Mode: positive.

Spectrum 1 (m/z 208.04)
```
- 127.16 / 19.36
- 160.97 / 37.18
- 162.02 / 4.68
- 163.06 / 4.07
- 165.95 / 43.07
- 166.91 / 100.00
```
Reads as inorganic or metal-containing ion. This scan alone may not settle the call. Estimated probability 0.78. Eluted at 857 s.

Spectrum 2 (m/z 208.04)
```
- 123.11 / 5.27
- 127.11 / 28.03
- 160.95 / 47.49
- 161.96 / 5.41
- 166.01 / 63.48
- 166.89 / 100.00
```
Reads as inorganic or metal-containing ion. This scan alone may not settle the call. Estimated probability 0.78. Eluted at 880 s.

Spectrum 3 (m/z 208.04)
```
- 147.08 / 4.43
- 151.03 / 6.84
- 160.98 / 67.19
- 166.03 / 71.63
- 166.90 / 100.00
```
Reads as inorganic or metal-containing ion. Estimated probability 0.80. Eluted at 873 s.

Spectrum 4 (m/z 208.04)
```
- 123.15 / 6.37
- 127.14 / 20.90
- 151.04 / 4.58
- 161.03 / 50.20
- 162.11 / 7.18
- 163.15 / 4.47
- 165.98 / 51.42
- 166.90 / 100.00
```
Reads as inorganic or metal-containing ion. This scan alone may not settle the call. Estimated probability 0.78. Eluted at 863 s.

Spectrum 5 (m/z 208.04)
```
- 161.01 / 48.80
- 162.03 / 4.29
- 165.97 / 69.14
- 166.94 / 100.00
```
Reads as inorganic or metal-containing ion. This scan alone may not settle the call. Estimated probability 0.78. Eluted at 874 s.

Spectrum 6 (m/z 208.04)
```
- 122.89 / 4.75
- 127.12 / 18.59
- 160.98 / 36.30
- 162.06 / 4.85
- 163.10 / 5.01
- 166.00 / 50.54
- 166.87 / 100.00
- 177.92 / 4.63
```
Reads as inorganic or metal-containing ion. This scan alone may not settle the call. Estimated probability 0.75. Eluted at 889 s.

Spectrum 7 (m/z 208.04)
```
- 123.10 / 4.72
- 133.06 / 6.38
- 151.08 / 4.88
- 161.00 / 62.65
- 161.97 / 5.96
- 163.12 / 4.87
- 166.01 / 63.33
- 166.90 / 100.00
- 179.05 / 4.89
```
Reads as inorganic or metal-containing ion. This scan alone may not settle the call. Estimated probability 0.78. Eluted at 858 s.

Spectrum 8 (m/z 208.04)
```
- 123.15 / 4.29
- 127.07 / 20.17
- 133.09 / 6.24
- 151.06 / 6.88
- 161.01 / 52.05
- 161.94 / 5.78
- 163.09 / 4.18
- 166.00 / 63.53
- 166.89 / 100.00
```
Reads as inorganic or metal-containing ion. This scan alone may not settle the call. Estimated probability 0.78. Eluted at 885 s.

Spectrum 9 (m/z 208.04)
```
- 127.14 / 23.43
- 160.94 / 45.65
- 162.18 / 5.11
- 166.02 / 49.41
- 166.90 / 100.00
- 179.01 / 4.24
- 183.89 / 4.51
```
Reads as inorganic or metal-containing ion. This scan alone may not settle the call. Estimated probability 0.78. Eluted at 860 s.

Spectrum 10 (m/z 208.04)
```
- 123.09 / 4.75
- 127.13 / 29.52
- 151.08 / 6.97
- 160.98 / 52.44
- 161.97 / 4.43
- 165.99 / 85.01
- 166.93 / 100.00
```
Reads as inorganic or metal-containing ion. This scan alone may not settle the call. Estimated probability 0.78. Eluted at 886 s.

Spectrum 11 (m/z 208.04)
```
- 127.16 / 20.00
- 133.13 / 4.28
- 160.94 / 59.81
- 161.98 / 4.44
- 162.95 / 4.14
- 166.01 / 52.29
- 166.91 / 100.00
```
Reads as inorganic or metal-containing ion. This scan alone may not settle the call. Estimated probability 0.78. Eluted at 862 s.

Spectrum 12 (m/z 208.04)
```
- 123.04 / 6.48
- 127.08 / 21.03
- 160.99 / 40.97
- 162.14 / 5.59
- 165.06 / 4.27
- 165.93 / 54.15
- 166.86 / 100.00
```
Reads as inorganic or metal-containing ion. This scan alone may not settle the call. Estimated probability 0.74. Eluted at 887 s.

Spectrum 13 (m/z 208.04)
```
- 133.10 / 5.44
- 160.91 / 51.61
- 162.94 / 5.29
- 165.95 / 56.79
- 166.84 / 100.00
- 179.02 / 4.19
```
Reads as inorganic or metal-containing ion. This scan alone may not settle the call. Estimated probability 0.78. Eluted at 864 s.

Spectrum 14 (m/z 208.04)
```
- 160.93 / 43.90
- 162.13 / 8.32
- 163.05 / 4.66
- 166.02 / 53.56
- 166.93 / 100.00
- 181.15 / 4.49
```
Reads as inorganic or metal-containing ion. This scan alone may not settle the call. Estimated probability 0.78. Eluted at 882 s.

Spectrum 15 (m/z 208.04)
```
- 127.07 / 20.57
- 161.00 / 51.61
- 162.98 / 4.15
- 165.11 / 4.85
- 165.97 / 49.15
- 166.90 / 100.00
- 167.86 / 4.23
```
Reads as inorganic or metal-containing ion. This scan alone may not settle the call. Estimated probability 0.78. Eluted at 867 s.

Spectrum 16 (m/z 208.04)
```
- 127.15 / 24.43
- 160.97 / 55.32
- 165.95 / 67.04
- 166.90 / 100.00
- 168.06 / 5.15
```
Reads as inorganic or metal-containing ion. Estimated probability 0.65. Eluted at 865 s.

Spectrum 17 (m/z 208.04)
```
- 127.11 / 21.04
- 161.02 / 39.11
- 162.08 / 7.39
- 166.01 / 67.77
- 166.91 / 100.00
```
Reads as inorganic or metal-containing ion. This scan alone may not settle the call. Estimated probability 0.78. Eluted at 875 s.

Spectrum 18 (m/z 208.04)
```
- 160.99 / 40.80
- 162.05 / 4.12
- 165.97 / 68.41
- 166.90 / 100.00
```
Reads as inorganic or metal-containing ion. Estimated probability 0.80. Eluted at 877 s.

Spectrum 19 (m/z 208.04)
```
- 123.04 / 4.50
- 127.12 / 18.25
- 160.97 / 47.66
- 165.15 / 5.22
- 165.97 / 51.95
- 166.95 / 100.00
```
Reads as inorganic or metal-containing ion. Estimated probability 0.65. Eluted at 881 s.

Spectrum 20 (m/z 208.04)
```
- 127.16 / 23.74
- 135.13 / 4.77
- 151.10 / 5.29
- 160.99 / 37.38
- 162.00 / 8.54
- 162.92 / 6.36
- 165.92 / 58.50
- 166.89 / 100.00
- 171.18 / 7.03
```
Reads as inorganic or metal-containing ion. This scan alone may not settle the call. Estimated probability 0.78. Eluted at 871 s.

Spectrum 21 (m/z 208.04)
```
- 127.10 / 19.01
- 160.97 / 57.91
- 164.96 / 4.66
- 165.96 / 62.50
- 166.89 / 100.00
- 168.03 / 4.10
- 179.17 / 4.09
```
Reads as inorganic or metal-containing ion. This scan alone may not settle the call. Estimated probability 0.78. Eluted at 856 s.

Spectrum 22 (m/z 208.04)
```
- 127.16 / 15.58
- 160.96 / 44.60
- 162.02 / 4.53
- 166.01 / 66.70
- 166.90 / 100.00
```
Reads as inorganic or metal-containing ion. This scan alone may not settle the call. Estimated probability 0.78. Eluted at 888 s.

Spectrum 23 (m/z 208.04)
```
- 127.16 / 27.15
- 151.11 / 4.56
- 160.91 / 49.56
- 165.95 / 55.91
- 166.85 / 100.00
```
Reads as inorganic or metal-containing ion. Estimated probability 0.65. Eluted at 879 s.

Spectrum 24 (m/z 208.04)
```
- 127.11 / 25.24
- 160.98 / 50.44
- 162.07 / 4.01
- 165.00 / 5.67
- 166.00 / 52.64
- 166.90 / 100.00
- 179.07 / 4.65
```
Reads as inorganic or metal-containing ion. This scan alone may not settle the call. Estimated probability 0.78. Eluted at 859 s.

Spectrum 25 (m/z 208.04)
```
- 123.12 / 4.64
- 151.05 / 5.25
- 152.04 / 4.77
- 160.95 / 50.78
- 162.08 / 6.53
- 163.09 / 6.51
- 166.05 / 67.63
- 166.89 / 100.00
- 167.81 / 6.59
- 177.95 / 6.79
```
Reads as inorganic or metal-containing ion. This scan alone may not settle the call. Estimated probability 0.78. Eluted at 884 s.

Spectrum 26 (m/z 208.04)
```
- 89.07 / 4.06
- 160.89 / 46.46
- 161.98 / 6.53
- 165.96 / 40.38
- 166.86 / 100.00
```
Reads as inorganic or metal-containing ion. Estimated probability 0.65. Eluted at 869 s.

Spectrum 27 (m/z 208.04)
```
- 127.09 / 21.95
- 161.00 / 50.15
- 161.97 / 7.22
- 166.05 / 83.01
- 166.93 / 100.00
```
Reads as inorganic or metal-containing ion. This scan alone may not settle the call. Estimated probability 0.78. Eluted at 890 s.

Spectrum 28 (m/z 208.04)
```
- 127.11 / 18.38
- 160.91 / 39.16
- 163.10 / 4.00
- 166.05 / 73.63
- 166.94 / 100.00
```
Reads as inorganic or metal-containing ion. This scan alone may not settle the call. Estimated probability 0.78. Eluted at 877 s.

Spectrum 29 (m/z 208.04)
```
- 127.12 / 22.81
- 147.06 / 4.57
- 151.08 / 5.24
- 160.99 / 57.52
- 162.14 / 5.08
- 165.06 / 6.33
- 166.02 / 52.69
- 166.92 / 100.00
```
Reads as inorganic or metal-containing ion. This scan alone may not settle the call. Estimated probability 0.74. Eluted at 866 s.

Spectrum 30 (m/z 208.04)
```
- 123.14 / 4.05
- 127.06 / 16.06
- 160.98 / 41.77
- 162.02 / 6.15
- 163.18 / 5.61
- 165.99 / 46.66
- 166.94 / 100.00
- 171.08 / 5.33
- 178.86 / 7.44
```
Reads as inorganic or metal-containing ion. This scan alone may not settle the call. Estimated probability 0.78. Eluted at 870 s.

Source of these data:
Organism: Thalassiosira pseudonana
Instrument: Thermo Scientific LTQ FT Ultra
Sample metadata: extract: 90:10 water:acetonitrile; method: reverse phase LC, LTQ FT Ultra, ESI positive
Data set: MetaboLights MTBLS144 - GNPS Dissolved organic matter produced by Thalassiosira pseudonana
